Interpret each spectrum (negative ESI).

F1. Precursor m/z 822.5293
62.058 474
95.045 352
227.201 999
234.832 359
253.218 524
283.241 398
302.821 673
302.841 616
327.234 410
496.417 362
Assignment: Probably PC 36:6, C44H76NO8P, as [M+HCOO]-. Much of the strong signal is not assigned to this ion. tR 9.1 min. Collision energy 30.

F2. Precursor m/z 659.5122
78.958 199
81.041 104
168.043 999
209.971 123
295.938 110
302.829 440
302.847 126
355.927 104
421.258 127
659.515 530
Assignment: Probably SM 31:1;O2, C36H73N2O6P, as [M-H]-. A better scan would help confirm this. Confidence 0.71. tR 9.1 min. Collision energy 30.
Assigned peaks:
- 78.958: O3P-
- 168.043: C4H11NO4P-
- 659.515: C36H72N2O6P- precursor

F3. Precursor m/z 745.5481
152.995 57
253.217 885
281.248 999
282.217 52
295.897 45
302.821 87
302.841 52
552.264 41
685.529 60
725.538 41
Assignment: A weak lead: SM 34:2;O2, C39H77N2O6P, [M+HCOO]-. A better scan would help confirm this. Confidence 0.69. The spectrum may be mixed. tR 9.1 min. Collision energy 30.
Assigned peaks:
- 253.217: C16H29O2-
- 281.248: C18H33O2-
- 685.529: C38H74N2O6P-

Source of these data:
Instrument: Thermo Q Exactive HF-X Orbitrap
Preparation in this study: Cells treated 24 h, MTBE/methanol lipid extraction with SPLASH LIPIDOMIX internal standard; reversed phase C30 LC, Q Exactive HF-X, polarity switching, MS 200-1400 m/z.
This injection: method: data-dependent MS2, negative mode; run type: pooled QC; material: Hep3B Cells; chromatography: Reversed phase; Thermo Accucore C30 (150 x 2.1mm,2.6um)
Project: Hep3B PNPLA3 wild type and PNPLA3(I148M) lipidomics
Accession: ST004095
